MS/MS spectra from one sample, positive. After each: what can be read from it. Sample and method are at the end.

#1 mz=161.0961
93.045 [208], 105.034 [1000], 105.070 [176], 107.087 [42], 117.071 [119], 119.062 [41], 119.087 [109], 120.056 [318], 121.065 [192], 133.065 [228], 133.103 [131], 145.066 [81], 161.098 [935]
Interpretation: Precursor loses C2H4 to 133.065, C4H8 to 105.034. By mass alone: 120.056 C6H6N3+, 105.070 C8H9+, 93.045 C5H5N2+. Formula: undetermined. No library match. It comes off at 0.2 min.

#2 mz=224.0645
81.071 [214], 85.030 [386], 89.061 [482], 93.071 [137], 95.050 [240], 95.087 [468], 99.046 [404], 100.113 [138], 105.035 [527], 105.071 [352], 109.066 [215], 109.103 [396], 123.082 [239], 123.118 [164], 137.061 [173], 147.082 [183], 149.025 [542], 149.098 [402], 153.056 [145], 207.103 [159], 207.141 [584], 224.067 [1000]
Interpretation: Formula: undetermined. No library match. It comes off at 0.5 min.

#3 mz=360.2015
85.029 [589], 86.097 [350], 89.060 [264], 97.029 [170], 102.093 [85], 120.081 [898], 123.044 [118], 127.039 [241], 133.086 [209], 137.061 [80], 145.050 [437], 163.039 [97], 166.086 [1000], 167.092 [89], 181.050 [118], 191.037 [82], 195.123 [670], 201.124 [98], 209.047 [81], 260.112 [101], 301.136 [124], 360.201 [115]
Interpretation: Candidate ion formulas, none certain: C17H30NO7+ 0.77. If C17H30NO7+: peaks explained: 260.112 C11H18NO6+, 195.123 C8H19O5+, 181.050 C9H9O4+, 166.086 C9H12NO2+, 163.039 C9H7O3+, 145.050 C6H9O4+, 127.039 C6H7O3+, 123.044 C7H7O2+, 97.029 C5H5O2+, 89.060 C4H9O2+, 85.029 C4H5O2+. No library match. It comes off at 0.6 min.

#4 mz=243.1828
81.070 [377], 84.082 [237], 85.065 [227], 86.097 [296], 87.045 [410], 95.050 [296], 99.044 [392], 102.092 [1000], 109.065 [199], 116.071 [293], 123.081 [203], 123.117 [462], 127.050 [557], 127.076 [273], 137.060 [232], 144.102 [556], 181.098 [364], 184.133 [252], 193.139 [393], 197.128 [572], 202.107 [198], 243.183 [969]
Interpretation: By mass alone: 144.102 C7H14NO2+, 127.050 C5H7N2O2+, 123.117 C9H15+, 116.071 C5H10NO2+, 102.092 C5H12NO+, 86.097 C5H12N+, 84.082 C5H10N+, 81.070 C6H9+. Commonly read as 86.097 (leucine or isoleucine immonium), 84.082 (lysine or pipecolate immonium), though other structures fit. Formula: undetermined. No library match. It comes off at 0.6 min.

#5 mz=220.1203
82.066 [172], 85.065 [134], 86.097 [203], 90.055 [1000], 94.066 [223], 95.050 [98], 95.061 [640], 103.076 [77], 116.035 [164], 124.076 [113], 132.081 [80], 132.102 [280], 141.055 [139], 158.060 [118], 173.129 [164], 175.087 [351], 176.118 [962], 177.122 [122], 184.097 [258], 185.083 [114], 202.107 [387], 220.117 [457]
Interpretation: Precursor loses H2O + NH3 to 185.083. By mass alone: 103.076 C5H11O2+, 95.061 C5H7N2+, 90.055 C3H8NO2+, 86.097 C5H12N+, 85.065 C5H9O+, 82.066 C5H8N+. Commonly read as 86.097 (leucine or isoleucine immonium), though other structures fit. Formula: undetermined. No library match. It comes off at 0.6 min.

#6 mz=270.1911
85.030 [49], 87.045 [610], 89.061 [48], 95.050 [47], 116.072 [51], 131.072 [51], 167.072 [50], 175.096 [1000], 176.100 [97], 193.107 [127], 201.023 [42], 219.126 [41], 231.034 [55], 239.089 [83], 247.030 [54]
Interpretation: Ion C11H28NO6+, likely [M+NH4]+ of C11H24O6; structure open. A better scan would help confirm this. Estimated probability 0.74. It comes off at 0.7 min.
Peak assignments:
87.045 = C4H7O2+
175.096 = C8H15O4+ loss of C3H13NO2
193.107 = C8H17O5+ loss of C3H11NO

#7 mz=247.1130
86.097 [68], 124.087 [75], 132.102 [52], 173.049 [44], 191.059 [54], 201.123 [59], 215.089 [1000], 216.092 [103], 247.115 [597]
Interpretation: By mass alone: 132.102 C6H14NO2+, 86.097 C5H12N+. Formula: undetermined. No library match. It comes off at 0.7 min.

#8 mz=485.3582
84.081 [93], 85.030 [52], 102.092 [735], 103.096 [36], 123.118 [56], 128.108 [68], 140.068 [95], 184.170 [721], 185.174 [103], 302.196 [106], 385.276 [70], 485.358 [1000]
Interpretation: Tentatively CC1(C)CC(OC(=O)CCC(=O)OC2CC(C)(C)N(CCO)C(C)(C)C2)CC(C)(C)N1CCO (C26H48N2O6, [M+H]+). A better scan would help confirm this. Estimated probability 0.61. It comes off at 0.7 min.
Peak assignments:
84.081 = C5H10N+
102.092 = C5H12NO+
184.170 = C11H22NO+
302.196 = C15H28NO5+
485.358 = C26H49N2O6+ (precursor)
Structure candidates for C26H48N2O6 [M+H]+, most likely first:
61% CC1(C)CC(OC(=O)CCC(=O)OC2CC(C)(C)N(CCO)C(C)(C)C2)CC(C)(C)N1CCO
3% CCON1C(C)(C)CC(OC(=O)CCC(=O)OC2CC(C)(C)N(OCC)C(C)(C)C2)CC1(C)C
36% none of these

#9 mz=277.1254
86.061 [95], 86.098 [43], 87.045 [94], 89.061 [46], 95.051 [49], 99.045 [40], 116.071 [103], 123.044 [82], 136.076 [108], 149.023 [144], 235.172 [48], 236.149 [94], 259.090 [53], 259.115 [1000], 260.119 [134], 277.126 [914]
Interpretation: Precursor loses H2O to 259.115. By mass alone: 136.076 C8H10NO+, 123.044 C7H7O2+, 116.071 C5H10NO2+, 87.045 C4H7O2+. Formula: undetermined. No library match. It comes off at 0.7 min.

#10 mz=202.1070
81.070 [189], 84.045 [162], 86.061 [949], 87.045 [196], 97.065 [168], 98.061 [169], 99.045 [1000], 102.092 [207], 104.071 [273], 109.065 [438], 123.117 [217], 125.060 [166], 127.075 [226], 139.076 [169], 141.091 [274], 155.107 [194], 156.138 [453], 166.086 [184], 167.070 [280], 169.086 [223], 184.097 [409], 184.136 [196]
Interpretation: Tentatively 4-(4-oxopentanoylamino)butanoic acid, CC(=O)CCC(=O)NCCCC(=O)O (C9H15NO4, [M+H]+). Estimated probability 0.61. It comes off at 0.8 min.
Peak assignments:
81.070 = C6H9+
84.045 = C4H6NO+
86.061 = C4H8NO+
87.045 = C4H7O2+
97.065 = C6H9O+
98.061 = C5H8NO+
99.045 = C5H7O2+
102.092 = C5H12NO+
104.071 = C4H10NO2+ loss of C5H6O2
109.065 = C7H9O+ loss of C2H7NO3
125.060 = C7H9O2+ loss of C2H7NO2
127.075 = C7H11O2+ loss of C2H5NO2
139.076 = C8H11O2+ loss of CH5NO2
141.091 = C8H13O2+ loss of CH3NO2
166.086 = C9H12NO2+ loss of 2 H2O
167.070 = C9H11O3+ loss of H2O + NH3
184.097 = C9H14NO3+ loss of H2O
Structure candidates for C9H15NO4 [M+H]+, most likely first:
61% 4-(4-oxopentanoylamino)butanoic acid, CC(=O)CCC(=O)NCCCC(=O)O
39% none of these

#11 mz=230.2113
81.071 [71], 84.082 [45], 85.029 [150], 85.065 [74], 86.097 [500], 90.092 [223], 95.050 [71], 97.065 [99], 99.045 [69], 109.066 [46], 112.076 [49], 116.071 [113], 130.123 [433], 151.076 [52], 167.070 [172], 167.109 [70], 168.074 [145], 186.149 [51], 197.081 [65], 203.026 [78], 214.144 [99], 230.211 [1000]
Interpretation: Ion C13H28NO2+, likely [M+H]+ of C13H27NO2; structure open. Estimated probability 0.80. It comes off at 0.9 min.
Peak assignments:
85.029 = C4H5O2+
85.065 = C5H9O+
86.097 = C5H12N+
90.092 = C4H12NO+
95.050 = C6H7O+
97.065 = C6H9O+
99.045 = C5H7O2+
112.076 = C6H10NO+
116.071 = C5H10NO2+
130.123 = C7H16NO+
186.149 = C10H20NO2+ loss of C3H8
230.211 = C13H28NO2+ (precursor)

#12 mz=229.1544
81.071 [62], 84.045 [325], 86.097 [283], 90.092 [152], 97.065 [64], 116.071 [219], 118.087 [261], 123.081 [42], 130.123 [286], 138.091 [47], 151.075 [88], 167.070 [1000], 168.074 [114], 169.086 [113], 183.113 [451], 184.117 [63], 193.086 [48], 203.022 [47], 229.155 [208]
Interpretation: Ion C11H21N2O3+, likely [M+H]+ of C11H20N2O3; structure open. Likely class: Carboxylic acids and derivatives. Estimated probability 0.89. It comes off at 0.9 min.
Peak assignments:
81.071 = C6H9+
84.045 = C4H6NO+
86.097 = C5H12N+
90.092 = C4H12NO+
97.065 = C6H9O+
116.071 = C5H10NO2+
118.087 = C5H12NO2+
123.081 = C8H11O+
130.123 = C7H16NO+ loss of C4H5NO2
138.091 = C8H12NO+ loss of C3H9NO2
151.075 = C9H11O2+ loss of C2H10N2O
169.086 = C9H13O3+ loss of C2H8N2
183.113 = C9H15N2O2+ loss of C2H6O
229.155 = C11H21N2O3+ (precursor)

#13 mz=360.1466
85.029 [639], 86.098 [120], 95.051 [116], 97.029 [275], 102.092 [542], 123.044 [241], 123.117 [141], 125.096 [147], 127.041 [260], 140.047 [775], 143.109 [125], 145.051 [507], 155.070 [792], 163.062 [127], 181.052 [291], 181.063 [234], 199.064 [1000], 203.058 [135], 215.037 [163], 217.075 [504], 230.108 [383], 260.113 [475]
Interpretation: By mass alone: 125.096 C8H13O+, 123.117 C9H15+, 123.044 C7H7O2+, 102.092 C5H12NO+, 97.029 C5H5O2+, 85.029 C4H5O2+. Formula: undetermined. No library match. It comes off at 1.0 min.

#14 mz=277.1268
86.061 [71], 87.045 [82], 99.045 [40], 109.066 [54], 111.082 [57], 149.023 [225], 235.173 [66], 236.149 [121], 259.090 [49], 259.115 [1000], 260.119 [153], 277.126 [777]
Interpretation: Best ion formula, uncertain: C10H22NaO7+. A better scan would help confirm this. Estimated probability 0.72. It comes off at 1.2 min.
Peak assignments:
99.045 = C5H7O2+
259.115 = C10H20NaO6+ loss of H2O
277.126 = C10H22NaO7+ (precursor)

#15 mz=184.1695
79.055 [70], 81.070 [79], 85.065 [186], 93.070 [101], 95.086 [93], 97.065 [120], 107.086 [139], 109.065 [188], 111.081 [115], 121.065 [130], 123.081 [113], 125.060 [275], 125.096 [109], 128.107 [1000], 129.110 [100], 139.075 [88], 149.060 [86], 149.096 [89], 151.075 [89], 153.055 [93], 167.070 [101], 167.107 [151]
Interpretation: Ion C11H22NO+, likely [M+H]+ of C11H21NO; structure open. Estimated probability 0.77. It comes off at 1.2 min.
Peak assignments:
79.055 = C6H7+
81.070 = C6H9+
85.065 = C5H9O+ loss of C6H13N
93.070 = C7H9+ loss of C4H13NO
95.086 = C7H11+ loss of C4H11NO
97.065 = C6H9O+ loss of C5H13N
107.086 = C8H11+ loss of C3H11NO
111.081 = C7H11O+ loss of C4H11N
125.096 = C8H13O+ loss of C3H9N
128.107 = C7H14NO+ loss of C4H8

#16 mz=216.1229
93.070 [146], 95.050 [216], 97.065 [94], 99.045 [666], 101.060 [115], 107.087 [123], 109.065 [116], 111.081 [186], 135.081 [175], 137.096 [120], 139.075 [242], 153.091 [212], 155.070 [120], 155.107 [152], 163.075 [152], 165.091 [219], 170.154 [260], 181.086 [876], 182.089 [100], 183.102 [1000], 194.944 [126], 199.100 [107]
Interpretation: Ion C10H18NO4+, likely [M+NH4]+ of C10H14O4; structure open. Estimated probability 0.99. It comes off at 1.4 min.
Peak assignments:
93.070 = C7H9+
95.050 = C6H7O+
97.065 = C6H9O+
99.045 = C5H7O2+
101.060 = C5H9O2+
109.065 = C7H9O+
111.081 = C7H11O+
135.081 = C9H11O+ loss of CH7NO3
137.096 = C9H13O+ loss of CH5NO3
139.075 = C8H11O2+ loss of C2H7NO2
153.091 = C9H13O2+ loss of CH5NO2
155.070 = C8H11O3+ loss of C2H7NO
155.107 = C9H15O2+ loss of CH3NO2
163.075 = C10H11O2+ loss of 2 H2O + NH3
181.086 = C10H13O3+ loss of H2O + NH3

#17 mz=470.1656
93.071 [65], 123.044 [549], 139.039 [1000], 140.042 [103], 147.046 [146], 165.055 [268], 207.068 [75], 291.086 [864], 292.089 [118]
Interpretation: [M+NH4]+ of C21H24O11; a weak lead is Catechin 7-O-glucopyranoside, OCC1OC(Oc2cc(O)c3c(c2)OC(c2ccc(O)c(O)c2)C(O)C3)C(O)C(O)C1O or something close to it. Likely class: Flavonoids. Estimated probability 0.53. It comes off at 1.5 min.
Peak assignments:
123.044 = C7H7O2+
139.039 = C7H7O3+
165.055 = C9H9O3+
291.086 = C15H15O6+
Structure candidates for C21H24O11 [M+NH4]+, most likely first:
38% Catechin 7-O-glucopyranoside, OCC1OC(Oc2cc(O)c3c(c2)OC(c2ccc(O)c(O)c2)C(O)C3)C(O)C(O)C1O
11% Catechin 3-O-glucose, OCC1OC(OC2Cc3c(O)cc(O)cc3OC2c2ccc(O)c(O)c2)C(O)C(O)C1O
10% Catechin-5-O-glucoside, OCC1OC(Oc2cc(O)cc3c2CC(O)C(c2ccc(O)c(O)c2)O3)C(O)C(O)C1O
4% Catechin 3'-glucoside, OCC1OC(Oc2cc(C3Oc4cc(O)cc(O)c4CC3O)ccc2O)C(O)C(O)C1O
4% Catechin 4'-O-glucopyranoside, OCC1OC(Oc2ccc(C3Oc4cc(O)cc(O)c4CC3O)cc2O)C(O)C(O)C1O
33% none of these

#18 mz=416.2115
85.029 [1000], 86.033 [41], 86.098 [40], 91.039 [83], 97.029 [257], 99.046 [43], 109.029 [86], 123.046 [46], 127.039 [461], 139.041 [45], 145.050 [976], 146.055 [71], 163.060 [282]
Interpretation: [M+NH4]+ of C16H30O11; a weak lead is CCCCOC1OC(CO)C(OC2OC(CO)C(O)C(O)C2O)C(O)C1O or something close to it. Estimated probability 0.52. It comes off at 1.6 min.
Peak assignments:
85.029 = C4H5O2+
91.039 = C3H7O3+
97.029 = C5H5O2+
109.029 = C6H5O2+
127.039 = C6H7O3+
145.050 = C6H9O4+
163.060 = C6H11O5+
Structure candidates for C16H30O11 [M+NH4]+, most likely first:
34% CCCCOC1OC(CO)C(OC2OC(CO)C(O)C(O)C2O)C(O)C1O
66% none of these

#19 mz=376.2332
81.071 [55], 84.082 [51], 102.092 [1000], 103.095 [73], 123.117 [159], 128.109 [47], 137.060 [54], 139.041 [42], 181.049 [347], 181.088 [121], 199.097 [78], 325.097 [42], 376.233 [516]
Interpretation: By mass alone: 123.117 C9H15+, 102.092 C5H12NO+. Formula: undetermined. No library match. It comes off at 1.6 min.

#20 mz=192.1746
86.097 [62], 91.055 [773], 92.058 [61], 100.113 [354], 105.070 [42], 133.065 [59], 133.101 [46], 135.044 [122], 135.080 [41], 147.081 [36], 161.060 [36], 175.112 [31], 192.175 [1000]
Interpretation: Tentatively Benzyl-triethylammonium, CC[N+](CC)(CC)Cc1ccccc1 (C13H22N, [M]+). Likely class: Benzene and substituted derivatives. Estimated probability 0.69. It comes off at 1.7 min.
Peak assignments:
86.097 = C5H12N+
91.055 = C7H7+
100.113 = C6H14N+ loss of C7H8
105.070 = C8H9+ loss of C5H13N
192.175 = C13H22N+ (precursor)
Structure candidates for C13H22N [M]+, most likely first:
69% Benzyl-triethylammonium, CC[N+](CC)(CC)Cc1ccccc1
31% none of these

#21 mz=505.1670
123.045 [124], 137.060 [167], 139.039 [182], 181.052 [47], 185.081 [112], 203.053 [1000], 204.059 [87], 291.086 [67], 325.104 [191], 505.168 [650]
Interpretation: [M+Na]+ of C23H30O11; a weak lead is Hovetrichoside A, COc1cc(C(CO)C(OC2OC(CO)C(O)C(O)C2O)c2ccc(O)c(OC)c2)ccc1O or something close to it. Likely class: Stilbenes. Estimated probability 0.62. It comes off at 1.7 min.
Peak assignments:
123.045 = C7H7O2+
137.060 = C8H9O2+
139.039 = C7H7O3+
185.081 = C9H13O4+
203.053 = C6H12NaO6+
291.086 = C15H15O6+
325.104 = C17H18NaO5+
505.168 = C23H30NaO11+ (precursor)
Structure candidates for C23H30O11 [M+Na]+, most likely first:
62% Hovetrichoside A, COc1cc(C(CO)C(OC2OC(CO)C(O)C(O)C2O)c2ccc(O)c(OC)c2)ccc1O
38% none of these

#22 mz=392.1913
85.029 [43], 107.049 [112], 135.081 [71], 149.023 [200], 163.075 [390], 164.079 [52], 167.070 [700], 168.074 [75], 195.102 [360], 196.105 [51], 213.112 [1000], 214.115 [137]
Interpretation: [M+NH4]+ of C17H26O9; a weak lead is Dihydrosyringin, COc1cc(CCCO)cc(OC)c1OC1OC(CO)C(O)C(O)C1O or something close to it. Likely class: Organooxygen compounds. Estimated probability 0.62. It comes off at 1.8 min.
Peak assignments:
85.029 = C4H5O2+
107.049 = C7H7O+
135.081 = C9H11O+
149.023 = C8H5O3+
163.075 = C10H11O2+
167.070 = C9H11O3+
195.102 = C11H15O3+
213.112 = C11H17O4+
Structure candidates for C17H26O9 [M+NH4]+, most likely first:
62% Dihydrosyringin, COc1cc(CCCO)cc(OC)c1OC1OC(CO)C(O)C(O)C1O
38% none of these

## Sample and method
Source given for the study: environmental samples
Acquired on: Q-Exactive
Preparation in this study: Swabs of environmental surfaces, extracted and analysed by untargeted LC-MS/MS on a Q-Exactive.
Material: environmental swab
Setting: human habitat
Project: MS Human Habitat Group 2
Keywords: Human habitat, metabolomics, meta-metabolomics
